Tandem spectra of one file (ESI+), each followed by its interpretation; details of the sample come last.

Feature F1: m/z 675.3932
++++ [>60%]: 86.096 [C5H12N+] 102.055 [C4H8NO2+] 171.077 [C7H11N2O3+]. +++ [25-60%]: 60.045 [C2H6NO+] 84.044 [C4H6NO+] 116.071 [C5H10NO2+] 300.119 [C12H18N3O6+] 318.130 [C12H20N3O7+] 431.213 [C18H31N4O8+] 544.298 [C24H42N5O9+]. ++ [5-25%]: 70.065 [C4H8N+] 74.060 [C3H8NO+] 98.060 [C5H8NO+] 112.039 [C5H6NO2+] 143.082 [C6H11N2O2+] 161.092 [C6H13N2O3+] 184.073 [C9H12O4+•] 189.087 [C7H13N2O4+] 197.128 [C10H17N2O2+] 199.181 [C11H23N2O+] 215.138 227.174 243.133 [C11H19N2O4+] 358.270 [C18H36N3O4+] 413.202 508.278 516.300 526.287 [C24H40N5O8+].
Call: C30H55N6O11+; most likely C30H54N6O11 as [M+H]+. No structure assigned. Class: Carboxylic acids and derivatives. RT 273 s.

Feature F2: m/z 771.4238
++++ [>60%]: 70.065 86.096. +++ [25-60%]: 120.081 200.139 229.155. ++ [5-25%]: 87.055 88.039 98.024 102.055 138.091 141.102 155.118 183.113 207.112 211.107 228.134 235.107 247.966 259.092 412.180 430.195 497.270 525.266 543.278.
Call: Low-mass fragments fit 155.118 C8H15N2O+, 141.102 C7H13N2O+, 120.081 C8H10N+, 102.055 C4H8NO2+, 98.024 C4H4NO2+, 88.039 C3H6NO2+, 87.055 C3H7N2O+, 86.096 C5H12N+, 70.065 C4H8N+. Possible markers: 120.081 (phenylalanine immonium), 86.096 (leucine or isoleucine immonium), 70.065 (proline immonium). Formula: undetermined. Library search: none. RT 274 s.

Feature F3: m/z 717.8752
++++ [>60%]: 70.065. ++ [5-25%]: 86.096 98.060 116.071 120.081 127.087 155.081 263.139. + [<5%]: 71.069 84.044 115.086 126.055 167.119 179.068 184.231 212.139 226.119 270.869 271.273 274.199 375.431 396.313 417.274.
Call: Low-mass fragments fit 155.081 C7H11N2O2+, 127.087 C6H11N2O+, 120.081 C8H10N+, 116.071 C5H10NO2+, 98.060 C5H8NO+, 86.096 C5H12N+, 70.065 C4H8N+. Possible markers: 70.065 (proline immonium). Formula: undetermined. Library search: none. RT 278 s.

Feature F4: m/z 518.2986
++++ [>60%]: 70.065 [C4H8N+] 215.139 [C10H19N2O3+]. ++ [5-25%]: 86.096 [C5H12N+] 120.081 [C8H10N+] 143.118 [C7H15N2O+] 473.239 [C24H33N4O6+ (C2H7N lost)]. + [<5%]: 72.081 74.060 75.055 84.044 87.100 132.103 144.121 169.134 [C9H17N2O+] 171.113 [C8H15N2O2+] 216.140 231.113 [C13H15N2O2+] 233.150 234.152 284.197 356.159 400.217 499.329 500.331.
Call: Tentative composition C26H40N5O6+. RT 279 s.

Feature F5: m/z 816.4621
++++ [>60%]: 86.096 [C5H12N+]. +++ [25-60%]: 144.081 [C10H10N+] 159.092 [C10H11N2+] 816.459 [C39H62N9O10+ (precursor)]. ++ [5-25%]: 60.045 [C2H6NO+] 69.070 [C5H9+] 130.065 [C9H8N+] 132.081 [C9H10N+] 141.102 [C7H13N2O+] 145.076 [C9H9N2+] 155.118 [C8H15N2O+] 170.060 [C11H8NO+] 187.087 [C11H11N2O+] 200.143 [C14H18N+] 227.154 [C15H19N2+] 255.149 [C16H19N2O+] 269.161 272.176 [C16H22N3O+] 297.156 300.170 [C17H22N3O2+] 315.167 428.250 501.247 517.298 [C22H41N6O8+] 586.336 596.319 614.327 727.411 [C36H55N8O8+ (C3H7NO2 lost)].
Call: C39H62N9O10+; most likely C39H61N9O10 as [M+H]+. No structure assigned. Class: Polypeptides. RT 280 s.

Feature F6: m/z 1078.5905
++++ [>60%]: 70.065 [C4H8N+] 72.081 [C4H10N+]. +++ [25-60%]: 86.096 [C5H12N+] 167.081 [C8H11N2O2+] 212.103 [C9H14N3O3+] 641.358. ++ [5-25%]: 84.044 [C4H6NO+] 84.081 [C5H10N+] 87.055 [C3H7N2O+] 129.102 [C6H13N2O+] 140.834 184.108 [C8H14N3O2+] 200.139 [C9H18N3O2+] 225.124 [C11H17N2O3+] 297.156 297.190 325.150 325.187 453.245 524.282 541.635 687.711 762.412 767.461 941.609. + [<5%]: 55.055 [C4H7+] 63.944 522.550.
Call: C48H80N13O15+; most likely C48H79N13O15 as [M+H]+. No structure assigned. Class: Polypeptides. RT 282 s.

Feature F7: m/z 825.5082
++++ [>60%]: 70.065 [C4H8N+] 86.096 [C5H12N+]. +++ [25-60%]: 155.081 [C7H11N2O2+] 284.124 [C12H18N3O5+] 486.254. ++ [5-25%]: 102.055 [C4H8NO2+] 127.087 [C6H11N2O+] 159.075 199.180 [C11H23N2O+] 227.177 397.206 493.066 599.336 [C22H47N8O11+] 683.383 [C33H55N4O11+] 781.200. + [<5%]: 57.045 [C2H5N2+] 74.060 [C3H8NO+] 78.000 84.081 [C5H10N+] 85.990 535.978.
Call: Tentative composition C39H69N8O11+. RT 283 s.

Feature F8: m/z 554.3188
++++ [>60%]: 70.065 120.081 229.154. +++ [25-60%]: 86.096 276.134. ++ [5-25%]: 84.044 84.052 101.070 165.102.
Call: Low-mass fragments fit 165.102 C9H13N2O+, 120.081 C8H10N+, 101.070 C4H9N2O+, 86.096 C5H12N+, 84.044 C4H6NO+, 70.065 C4H8N+. Possible markers: 120.081 (phenylalanine immonium), 86.096 (leucine or isoleucine immonium), 70.065 (proline immonium). Tentative formulas, best first: C26H44N5O8+ (95% of fragment height). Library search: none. RT 284 s.

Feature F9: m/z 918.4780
++++ [>60%]: 86.096 [C5H12N+] 88.039 [C3H6NO2+]. +++ [25-60%]: 158.045 [C6H8NO4+] 231.060 [C8H11N2O6+] 572.218 643.259. ++ [5-25%]: 69.070 [C5H9+] 70.065 [C4H8N+] 84.081 [C5H10N+] 130.050 [C5H8NO3+] 157.134 [C8H17N2O+] 185.056 [C7H9N2O4+] 203.066 [C7H11N2O5+] 273.070 388.097 473.188 501.181. + [<5%]: 70.029 [C3H4NO+] 72.081 [C4H10N+] 175.883 185.129 [C9H17N2O2+] 201.125 302.676 310.070 325.171 333.751.
Call: Tentative composition C39H68N9O16+. RT 289 s.

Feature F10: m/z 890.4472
++++ [>60%]: 86.096 [C5H12N+] 88.039 [C3H6NO2+]. +++ [25-60%]: 130.050 [C5H8NO3+] 158.045 [C6H8NO4+] 572.225 643.257. ++ [5-25%]: 70.065 [C4H8N+] 74.906 118.077 150.018 [C7H4NO3+] 203.065 [C5H9N5O4+•] 231.061 [C8H11N2O6+] 270.705 273.072 388.098 441.702 473.184 501.183 756.330 [C33H50N5O15+].
Call: Tentative composition C37H64N9O16+. RT 290 s.

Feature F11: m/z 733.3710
++++ [>60%]: 159.092 [C10H11N2+]. +++ [25-60%]: 84.044 [C4H6NO+] 104.053 [C4H10NS+] 557.218. ++ [5-25%]: 56.050 [C3H6N+] 61.011 [C2H5S+] 86.096 [C5H12N+] 129.066 [C5H9N2O2+] 130.065 [C9H8N+] 132.081 [C9H10N+] 144.081 [C10H10N+] 184.074 187.087 [C11H11N2O+] 240.098 [C10H14N3O4+] 301.155 318.127 318.182 [C17H24N3O3+] 371.134 529.224. + [<5%]: 70.065 125.000 170.060 195.077 209.108 [C14H13N2+] 212.103 [C9H14N3O3+] 290.132 [C15H20N3OS+] 449.222 673.730.
Call: Tentative composition C34H53N8O8S+. RT 293 s.

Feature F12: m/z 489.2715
++++ [>60%]: 120.081 [C8H10N+]. ++ [5-25%]: 72.081 [C4H10N+] 86.096 [C5H12N+] 265.155 [C14H21N2O3+]. + [<5%]: 51.033 80.990 80.995 274.148 298.241 344.197 [C19H26N3O3+].
Call: C25H37N4O6+; most likely C25H36N4O6 as [M+H]+. No structure assigned. Class: Polypeptides. RT 297 s.
Candidates for C25H36N4O6 [M+H]+, with the chance of each: CCC(C)C(NC(=O)C1CCC(=O)N1)C(=O)NC(Cc1ccccc1)C(=O)NC(C(=O)O)C(C)C (in silico) (0.10); CC(C)CC(NC(=O)C1CCC(=O)N1)C(=O)NC(Cc1ccccc1)C(=O)NC(C(=O)O)C(C)C (in silico) (0.06); none of these (0.84)

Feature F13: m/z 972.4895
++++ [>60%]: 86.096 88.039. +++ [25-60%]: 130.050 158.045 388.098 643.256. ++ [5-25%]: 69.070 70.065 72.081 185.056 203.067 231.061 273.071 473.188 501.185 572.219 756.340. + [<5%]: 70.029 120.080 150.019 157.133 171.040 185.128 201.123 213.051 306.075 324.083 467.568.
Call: Low-mass fragments fit 130.050 C5H8NO3+, 88.039 C3H6NO2+, 86.096 C5H12N+, 72.081 C4H10N+, 70.065 C4H8N+, 69.070 C5H9+. Possible markers: 86.096 (leucine or isoleucine immonium). Formula: undetermined. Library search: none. RT 300 s.

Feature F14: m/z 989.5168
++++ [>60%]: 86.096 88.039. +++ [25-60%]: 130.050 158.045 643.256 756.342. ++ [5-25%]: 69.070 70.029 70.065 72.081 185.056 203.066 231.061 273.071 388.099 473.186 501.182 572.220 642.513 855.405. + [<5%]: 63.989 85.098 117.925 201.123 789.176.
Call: Low-mass fragments fit 130.050 C5H8NO3+, 88.039 C3H6NO2+, 86.096 C5H12N+, 72.081 C4H10N+, 70.065 C4H8N+, 70.029 C3H4NO+, 69.070 C5H9+. Possible markers: 86.096 (leucine or isoleucine immonium). Formula: undetermined. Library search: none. RT 300 s.

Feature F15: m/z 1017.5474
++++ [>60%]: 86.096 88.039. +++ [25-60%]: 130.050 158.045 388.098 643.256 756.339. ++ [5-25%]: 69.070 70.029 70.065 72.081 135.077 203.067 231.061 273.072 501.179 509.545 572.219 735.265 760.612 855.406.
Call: Low-mass fragments fit 130.050 C5H8NO3+, 88.039 C3H6NO2+, 86.096 C5H12N+, 72.081 C4H10N+, 70.065 C4H8N+, 70.029 C3H4NO+, 69.070 C5H9+. Possible markers: 86.096 (leucine or isoleucine immonium). Formula: undetermined. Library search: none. RT 301 s.

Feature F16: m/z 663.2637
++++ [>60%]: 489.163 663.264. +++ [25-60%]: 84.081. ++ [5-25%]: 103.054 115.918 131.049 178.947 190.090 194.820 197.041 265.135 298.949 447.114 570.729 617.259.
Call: Low-mass fragments fit 103.054 C8H7+, 84.081 C5H10N+. Possible markers: 84.081 (lysine or pipecolate immonium). Formula: undetermined. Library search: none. RT 342 s.

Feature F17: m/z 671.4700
++++ [>60%]: 84.081 [C5H10N+] 129.102 [C6H13N2O+]. +++ [25-60%]: 186.124 [C8H16N3O2+] 671.469 [C33H63N6O8+ (precursor)]. ++ [5-25%]: 86.096 [C5H12N+] 566.427 [C30H56N5O5+]. + [<5%]: 151.003 252.250 453.345 465.771 536.379 [C28H50N5O5+].
Call: C33H63N6O8+; most likely C33H62N6O8 as [M+H]+. No structure assigned. Class: Polypeptides. RT 378 s.

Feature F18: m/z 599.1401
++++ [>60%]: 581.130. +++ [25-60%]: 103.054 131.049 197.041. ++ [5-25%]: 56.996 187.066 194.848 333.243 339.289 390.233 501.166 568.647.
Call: Mass differences fit H2O to 581.130. Low-mass fragments fit 103.054 C8H7+. Formula: undetermined. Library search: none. RT 384 s.

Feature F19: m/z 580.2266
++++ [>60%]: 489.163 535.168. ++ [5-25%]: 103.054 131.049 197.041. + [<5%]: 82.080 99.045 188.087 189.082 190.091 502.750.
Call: Mass differences fit C2H7N to 535.168, C3H9NO2 to 489.163. Low-mass fragments fit 103.054 C8H7+. Formula: undetermined. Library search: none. RT 392 s.

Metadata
Source: Homo sapiens
MS platform: Q Exactive
Sample metadata: clinical group: cystic fibrosis; treatment: after Trikafta
Title: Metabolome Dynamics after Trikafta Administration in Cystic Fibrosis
Keywords: Cystic fibrosis, TRIKAFTA
